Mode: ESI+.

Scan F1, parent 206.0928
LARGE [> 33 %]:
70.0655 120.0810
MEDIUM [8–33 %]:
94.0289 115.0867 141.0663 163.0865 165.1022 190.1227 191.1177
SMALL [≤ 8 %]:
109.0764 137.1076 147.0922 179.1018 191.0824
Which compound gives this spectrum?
Best ion formula, uncertain: C10H12N3O2+. Retention 98 s.
Annotated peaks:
m/z 70.0655 C4H8N+
m/z 94.0289 C5H4NO+
m/z 120.0810 C8H10N+ (loss of C2H2N2O2)
m/z 141.0663 C6H9N2O2+ (loss of C4H3N)
m/z 163.0865 C9H11N2O+ (loss of HNCO)

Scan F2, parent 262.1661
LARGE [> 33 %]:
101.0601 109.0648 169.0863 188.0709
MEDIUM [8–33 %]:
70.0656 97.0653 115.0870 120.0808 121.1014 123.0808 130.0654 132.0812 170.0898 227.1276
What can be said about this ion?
Ion C12H24NO5+, likely [M+NH4]+ of C12H20O5; structure open. Retention 101 s.
Annotated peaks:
m/z 97.0653 C6H9O+
m/z 101.0601 C5H9O2+
m/z 109.0648 C7H9O+
m/z 121.1014 C9H13+
m/z 123.0808 C8H11O+
m/z 169.0863 C9H13O3+ (loss of C3H11NO2)
m/z 227.1276 C12H19O4+ (loss of H2O + NH3)

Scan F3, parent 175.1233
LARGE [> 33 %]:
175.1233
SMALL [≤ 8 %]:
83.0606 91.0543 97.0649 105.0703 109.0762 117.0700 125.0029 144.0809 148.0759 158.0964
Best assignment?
Composition C11H15N2+; not identified further. Retention 101 s.
Annotated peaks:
m/z 83.0606 C4H7N2+ (loss of C7H8)
m/z 91.0543 C7H7+ (loss of C4H8N2)
m/z 105.0703 C8H9+ (loss of C3H6N2)
m/z 109.0762 C6H9N2+ (loss of C5H6)
m/z 117.0700 C9H9+ (loss of C2H6N2)
m/z 144.0809 C10H10N+ (loss of CH5N)
m/z 158.0964 C11H12N+ (loss of NH3)
m/z 175.1233 C11H15N2+ (precursor)

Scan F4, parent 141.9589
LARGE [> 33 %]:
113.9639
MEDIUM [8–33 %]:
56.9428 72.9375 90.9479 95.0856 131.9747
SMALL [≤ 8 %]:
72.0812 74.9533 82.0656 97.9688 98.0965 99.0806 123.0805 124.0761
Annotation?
Likely iron adduct ion: FeC3H4NO2+. Retention 103 s.

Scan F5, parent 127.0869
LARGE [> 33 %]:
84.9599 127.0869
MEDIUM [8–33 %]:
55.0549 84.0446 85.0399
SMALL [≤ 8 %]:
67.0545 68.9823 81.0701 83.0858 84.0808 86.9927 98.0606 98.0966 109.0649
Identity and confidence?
Ion C6H11N2O+, likely [M+H]+ of C6H10N2O; structure open. Retention 106 s.

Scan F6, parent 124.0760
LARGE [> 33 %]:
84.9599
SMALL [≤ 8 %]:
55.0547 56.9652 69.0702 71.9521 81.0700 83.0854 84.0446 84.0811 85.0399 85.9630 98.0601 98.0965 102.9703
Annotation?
Composition C7H10NO+; not identified further. A better scan would help confirm this. Much of the strong signal is not assigned to this ion. Retention 106 s.

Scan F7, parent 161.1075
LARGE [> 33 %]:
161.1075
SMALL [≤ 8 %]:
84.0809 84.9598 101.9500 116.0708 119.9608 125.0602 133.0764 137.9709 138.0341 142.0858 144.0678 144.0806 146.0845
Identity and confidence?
Best ion formula, uncertain: C10H13N2+. A better scan would help confirm this. Retention 108 s.

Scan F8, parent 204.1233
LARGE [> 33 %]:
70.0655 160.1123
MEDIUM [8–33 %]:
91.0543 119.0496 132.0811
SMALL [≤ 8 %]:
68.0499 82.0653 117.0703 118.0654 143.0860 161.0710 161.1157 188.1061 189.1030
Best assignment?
Composition C9H18NO4+; not identified further. A better scan would help confirm this. Retention 112 s.
Annotated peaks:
m/z 91.0543 C7H7+
m/z 119.0496 C8H7O+ (loss of CH11NO3)

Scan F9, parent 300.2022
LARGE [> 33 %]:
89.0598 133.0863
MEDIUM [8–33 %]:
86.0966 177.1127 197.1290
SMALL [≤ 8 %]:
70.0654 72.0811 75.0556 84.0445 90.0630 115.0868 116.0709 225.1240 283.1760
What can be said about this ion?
Likely Hexaethylene glycol, OCCOCCOCCOCCOCCOCCO (C12H26O7, [M+NH4]+). Retention 113 s.
Chance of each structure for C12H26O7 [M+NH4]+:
Hexaethylene glycol, OCCOCCOCCOCCOCCOCCO, p=72%
none of these, p=28%
Annotated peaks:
m/z 89.0598 C4H9O2+ from *CCOCCO
m/z 133.0863 C6H13O3+ from *CCOCCOCCO
m/z 283.1760 C12H27O7+ (loss of NH3)

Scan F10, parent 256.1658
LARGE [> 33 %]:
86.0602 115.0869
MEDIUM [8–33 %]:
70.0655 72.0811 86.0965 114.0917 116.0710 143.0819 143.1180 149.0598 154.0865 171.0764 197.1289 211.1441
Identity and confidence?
Best ion formula, uncertain: C12H22N3O3+. Retention 113 s.
Annotated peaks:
m/z 70.0655 C4H8N+
m/z 72.0811 C4H10N+
m/z 86.0602 C4H8NO+
m/z 86.0965 C5H12N+
m/z 114.0917 C6H12NO+
m/z 115.0869 C5H11N2O+
m/z 116.0710 C5H10NO2+
m/z 143.0819 C6H11N2O2+
m/z 143.1180 C7H15N2O+
m/z 149.0598 C9H9O2+
m/z 154.0865 C8H12NO2+
m/z 171.0764 C7H11N2O3+ (loss of C5H11N)
m/z 197.1289 C10H17N2O2+ (loss of C2H5NO)
m/z 211.1441 C11H19N2O2+ (loss of CH3NO)

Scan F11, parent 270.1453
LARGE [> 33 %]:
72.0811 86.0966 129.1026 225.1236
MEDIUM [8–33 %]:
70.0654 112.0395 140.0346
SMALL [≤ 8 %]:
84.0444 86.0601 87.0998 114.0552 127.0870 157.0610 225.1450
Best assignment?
Best ion formula, uncertain: C12H20N3O4+. Retention 114 s.
Annotated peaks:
m/z 70.0654 C4H8N+
m/z 72.0811 C4H10N+
m/z 84.0444 C4H6NO+
m/z 86.0601 C4H8NO+
m/z 86.0966 C5H12N+
m/z 112.0395 C5H6NO2+
m/z 114.0552 C5H8NO2+
m/z 129.1026 C6H13N2O+
m/z 140.0346 C6H6NO3+
m/z 225.1236 C11H17N2O3+ (loss of CH3NO)

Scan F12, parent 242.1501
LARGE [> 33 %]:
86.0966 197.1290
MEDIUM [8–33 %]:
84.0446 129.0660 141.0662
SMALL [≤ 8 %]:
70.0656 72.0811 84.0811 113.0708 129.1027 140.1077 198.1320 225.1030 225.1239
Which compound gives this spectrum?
[M+H]+ of C11H19N3O3; a weak lead is CC(C)CC1NC(=O)C(CCC(N)=O)NC1=O or something close to it. Retention 114 s.
Chance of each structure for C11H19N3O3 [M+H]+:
CC(C)CC1NC(=O)C(CCC(N)=O)NC1=O, p=51%
CC(C)CC(NC(=O)C1CCC(=O)N1)C(N)=O, p=14%
none of these, p=35%
Annotated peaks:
m/z 70.0656 C4H8N+
m/z 84.0446 C4H6NO+
m/z 86.0966 C5H12N+
m/z 129.0660 C5H9N2O2+
m/z 141.0662 C6H9N2O2+
m/z 197.1290 C10H17N2O2+ (loss of CH3NO)
m/z 225.1239 C11H17N2O3+ (loss of NH3)

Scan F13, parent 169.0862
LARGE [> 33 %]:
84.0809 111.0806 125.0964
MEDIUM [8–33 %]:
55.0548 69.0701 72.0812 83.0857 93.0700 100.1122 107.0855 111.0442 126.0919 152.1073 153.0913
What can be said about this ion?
Losses from the precursor: CO2 to 125.0964, C3H2O3 to 83.0857. Fragments with one fitting formula: 125.0964 C8H13O+, 111.0806 C7H11O+, 111.0442 C6H7O2+, 107.0855 C8H11+, 93.0700 C7H9+, 83.0857 C6H11+, 69.0701 C5H9+, 55.0548 C4H7+. No formula scored well. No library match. Retention 115 s.

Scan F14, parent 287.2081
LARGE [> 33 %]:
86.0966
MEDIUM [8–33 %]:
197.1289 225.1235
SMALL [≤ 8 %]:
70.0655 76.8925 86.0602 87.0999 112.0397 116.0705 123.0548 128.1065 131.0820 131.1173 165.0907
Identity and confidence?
Fragments with one fitting formula: 86.0966 C5H12N+, 70.0655 C4H8N+. Possible markers: 86.0966 (leucine or isoleucine immonium). Ranked ion formulas (unconfirmed): C13H27N4O3+ (63% of fragment height). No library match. Retention 115 s.

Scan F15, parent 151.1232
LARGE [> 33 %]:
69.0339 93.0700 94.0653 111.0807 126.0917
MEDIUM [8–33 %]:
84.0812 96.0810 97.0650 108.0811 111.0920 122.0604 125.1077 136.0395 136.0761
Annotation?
Best ion formula, uncertain: C9H15N2+. This spectrum alone may not be enough to confirm it. Much of the strong signal is not assigned to this ion. Retention 116 s.

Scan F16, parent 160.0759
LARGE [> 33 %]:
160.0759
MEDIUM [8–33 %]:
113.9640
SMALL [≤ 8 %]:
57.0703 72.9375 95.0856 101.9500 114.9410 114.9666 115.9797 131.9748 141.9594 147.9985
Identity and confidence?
Composition C10H10NO+; not identified further. This ion alone may not settle the call. Retention 117 s.

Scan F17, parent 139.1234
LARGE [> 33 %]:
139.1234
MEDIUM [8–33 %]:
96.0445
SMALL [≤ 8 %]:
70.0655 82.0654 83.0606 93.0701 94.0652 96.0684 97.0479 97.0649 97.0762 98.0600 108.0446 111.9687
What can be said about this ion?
Ion C8H15N2+, likely [M+H]+ of C8H14N2; structure open. Retention 119 s.

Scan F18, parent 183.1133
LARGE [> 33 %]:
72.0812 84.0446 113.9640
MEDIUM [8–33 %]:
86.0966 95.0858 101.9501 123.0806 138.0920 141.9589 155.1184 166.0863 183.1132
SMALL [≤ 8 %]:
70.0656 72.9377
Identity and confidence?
Best ion formula, uncertain: C9H15N2O2+. This ion alone may not settle the call. Retention 120 s.
Annotated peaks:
m/z 70.0656 C4H8N+
m/z 72.0812 C4H10N+
m/z 84.0446 C4H6NO+ (loss of C5H9NO)
m/z 86.0966 C5H12N+ (loss of C4H3NO2)
m/z 95.0858 C7H11+ (loss of C2H4N2O2)
m/z 123.0806 C8H11O+ (loss of CH4N2O)
m/z 138.0920 C8H12NO+ (loss of CH3NO)
m/z 155.1184 C8H15N2O+ (loss of CO)
m/z 166.0863 C9H12NO2+ (loss of NH3)
m/z 183.1132 C9H15N2O2+ (precursor)

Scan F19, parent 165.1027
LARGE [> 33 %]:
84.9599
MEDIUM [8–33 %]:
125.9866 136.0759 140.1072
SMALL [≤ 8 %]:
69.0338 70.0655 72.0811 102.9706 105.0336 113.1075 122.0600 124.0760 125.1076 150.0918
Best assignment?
Best ion formula, uncertain: C9H13N2O+. A better scan would help confirm this. Much of the strong signal is not assigned to this ion. Retention 120 s.

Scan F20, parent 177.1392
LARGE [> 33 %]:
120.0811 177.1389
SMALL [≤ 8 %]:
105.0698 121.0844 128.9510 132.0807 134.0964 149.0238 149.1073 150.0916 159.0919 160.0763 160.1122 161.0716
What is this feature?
Ion C11H17N2+, likely [M+H]+ of C11H16N2; structure open. Retention 125 s.
Annotated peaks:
m/z 120.0811 C8H10N+ (loss of C3H7N)
m/z 177.1389 C11H17N2+ (precursor)

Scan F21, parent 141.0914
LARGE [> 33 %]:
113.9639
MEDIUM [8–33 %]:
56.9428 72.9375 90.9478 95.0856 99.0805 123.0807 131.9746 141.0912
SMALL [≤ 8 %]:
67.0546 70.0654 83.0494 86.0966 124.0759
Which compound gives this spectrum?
Ion C8H13O2+, likely [M+H]+ of C8H12O2; structure open. Much of the strong signal is not assigned to this ion. Retention 126 s.

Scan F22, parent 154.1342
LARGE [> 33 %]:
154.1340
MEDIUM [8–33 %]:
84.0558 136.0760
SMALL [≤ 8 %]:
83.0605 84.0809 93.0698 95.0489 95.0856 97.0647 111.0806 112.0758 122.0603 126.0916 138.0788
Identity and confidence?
Best ion formula, uncertain: C8H16N3+. Retention 128 s.

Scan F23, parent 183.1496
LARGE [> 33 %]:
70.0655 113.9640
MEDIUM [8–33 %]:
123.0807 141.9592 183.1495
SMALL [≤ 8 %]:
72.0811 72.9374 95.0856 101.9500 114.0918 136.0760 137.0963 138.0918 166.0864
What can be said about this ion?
Best ion formula, uncertain: C10H19N2O+. Retention 129 s.
Chance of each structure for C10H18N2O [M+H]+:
piperidin-1-yl(pyrrolidin-2-yl)methanone, O=C(C1CCCN1)N1CCCCC1, p=6%
N-cyclopentylpyrrolidine-2-carboxamide, O=C(NC1CCCC1)C1CCCN1, p=5%
none of these, p=89%
Annotated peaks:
m/z 70.0655 C4H8N+
m/z 72.0811 C4H10N+
m/z 95.0856 C7H11+ (loss of C3H8N2O)
m/z 114.0918 C6H12NO+ (loss of C4H7N)
m/z 123.0807 C8H11O+ (loss of C2H8N2)
m/z 137.0963 C9H13O+ (loss of CH6N2)
m/z 138.0918 C8H12NO+ (loss of C2H7N)
m/z 183.1495 C10H19N2O+ (precursor)

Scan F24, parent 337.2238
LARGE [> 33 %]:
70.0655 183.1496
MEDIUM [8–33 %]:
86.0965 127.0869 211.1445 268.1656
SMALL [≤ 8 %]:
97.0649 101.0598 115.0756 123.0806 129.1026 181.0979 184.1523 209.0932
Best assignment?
Ranked ion formulas (unconfirmed): C17H29N4O3+ (94% of fragment height). The first would be C17H28N4O3 as [M+H]+. If C17H29N4O3+: assigned ions: 268.1656 C13H22N3O3+, 211.1445 C11H19N2O2+, 209.0932 C10H13N2O3+, 183.1496 C10H19N2O+, 181.0979 C9H13N2O2+, 129.1026 C6H13N2O+, 127.0869 C6H11N2O+, 123.0806 C8H11O+, 115.0756 C6H11O2+, 101.0598 C5H9O2+, 97.0649 C6H9O+, 86.0965 C5H12N+, 70.0655 C4H8N+. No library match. Retention 130 s.

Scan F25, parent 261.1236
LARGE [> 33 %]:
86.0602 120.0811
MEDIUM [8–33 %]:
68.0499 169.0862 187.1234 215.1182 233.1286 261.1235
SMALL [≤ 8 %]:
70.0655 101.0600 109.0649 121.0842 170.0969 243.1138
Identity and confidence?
Likely cyclo(-L-Phe-D-6-Hyp), O=C1C(Cc2ccccc2)N=C(O)C2(O)CCCN12 or a close isomer (C14H16N2O3, [M+H]+). Likely class: Carboxylic acids and derivatives. Retention 132 s.
Chance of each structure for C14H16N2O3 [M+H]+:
cyclo(-L-Phe-D-6-Hyp), O=C1C(Cc2ccccc2)N=C(O)C2(O)CCCN12, p=15%
cyclo(Phe-4-Hyp), O=C1C(Cc2ccccc2)N=C(O)C2CC(O)CN12, p=15%
3S-hydroxylcyclo(S-Pro-S-Phe), O=C1NC(Cc2ccccc2)C(=O)N2C(O)CCC12, p=8%
none of these, p=62%
Annotated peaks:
m/z 68.0499 C4H6N+
m/z 70.0655 C4H8N+
m/z 86.0602 C4H8NO+
m/z 101.0600 C5H9O2+
m/z 109.0649 C7H9O+
m/z 120.0811 C8H10N+
m/z 169.0862 C9H13O3+ (loss of C5H4N2)
m/z 187.1234 C12H15N2+ (loss of C2H2O3)
m/z 215.1182 C13H15N2O+ (loss of CH2O2)
m/z 233.1286 C13H17N2O2+ (loss of CO)
m/z 261.1235 C14H17N2O3+ (precursor)

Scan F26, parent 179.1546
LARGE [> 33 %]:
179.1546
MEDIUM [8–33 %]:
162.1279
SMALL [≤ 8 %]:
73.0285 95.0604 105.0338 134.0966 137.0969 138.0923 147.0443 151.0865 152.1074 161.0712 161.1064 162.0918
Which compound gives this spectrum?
Best ion formula, uncertain: C11H19N2+. Retention 132 s.

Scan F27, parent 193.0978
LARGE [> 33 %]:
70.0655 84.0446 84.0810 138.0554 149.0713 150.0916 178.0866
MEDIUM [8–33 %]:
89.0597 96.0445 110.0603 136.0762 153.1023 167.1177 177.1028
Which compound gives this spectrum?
Best ion formula, uncertain: C10H13N2O2+. This ion alone may not settle the call. Retention 134 s.
Annotated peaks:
m/z 70.0655 C4H8N+
m/z 84.0446 C4H6NO+
m/z 84.0810 C5H10N+
m/z 96.0445 C5H6NO+ (loss of C5H7NO)
m/z 110.0603 C6H8NO+ (loss of C4H5NO)
m/z 136.0762 C8H10NO+ (loss of C2H3NO)
m/z 138.0554 C7H8NO2+ (loss of C3H5N)
m/z 149.0713 C8H9N2O+ (loss of C2H4O)
m/z 150.0916 C9H12NO+ (loss of HNCO)

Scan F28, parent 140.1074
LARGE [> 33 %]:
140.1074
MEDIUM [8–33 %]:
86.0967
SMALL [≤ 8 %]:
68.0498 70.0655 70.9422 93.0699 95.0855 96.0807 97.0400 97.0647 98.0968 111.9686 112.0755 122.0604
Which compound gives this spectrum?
Best ion formula, uncertain: C8H14NO+. Retention 134 s.
Annotated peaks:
m/z 68.0498 C4H6N+ (loss of C4H8O)
m/z 70.0655 C4H8N+ (loss of C4H6O)
m/z 86.0967 C5H12N+ (loss of C3H2O)
m/z 93.0699 C7H9+ (loss of CH5NO)
m/z 95.0855 C7H11+ (loss of CH3NO)
m/z 96.0807 C6H10N+ (loss of C2H4O)
m/z 97.0647 C6H9O+ (loss of C2H5N)
m/z 98.0968 C6H12N+ (loss of C2H2O)
m/z 112.0755 C6H10NO+ (loss of C2H4)
m/z 140.1074 C8H14NO+ (precursor)

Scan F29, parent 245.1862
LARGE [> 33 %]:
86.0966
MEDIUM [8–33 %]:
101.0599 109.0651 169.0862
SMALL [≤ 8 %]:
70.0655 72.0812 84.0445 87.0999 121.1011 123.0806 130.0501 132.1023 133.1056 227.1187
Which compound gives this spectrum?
[M+H]+ of C12H24N2O3; a weak lead is Leucylleucine, CC(C)CC(N)C(=O)NC(CC(C)C)C(=O)O or something close to it. Retention 135 s.
Annotated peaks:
m/z 86.0966 C5H12N+
m/z 101.0599 C5H9O2+
m/z 109.0651 C7H9O+
m/z 123.0806 C8H11O+
m/z 132.1023 C6H14NO2+

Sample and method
Species: Homo sapiens
MS platform: Q Exactive
Study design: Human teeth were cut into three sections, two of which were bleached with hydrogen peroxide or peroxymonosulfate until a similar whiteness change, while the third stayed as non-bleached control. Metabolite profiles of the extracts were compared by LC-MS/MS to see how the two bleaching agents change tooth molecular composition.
Treatment: hydrogen peroxide bleaching
Material: tooth crown (enamel and dentin)
Method: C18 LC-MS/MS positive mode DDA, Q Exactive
Project: phase 3 300 human teeth samples
Tags: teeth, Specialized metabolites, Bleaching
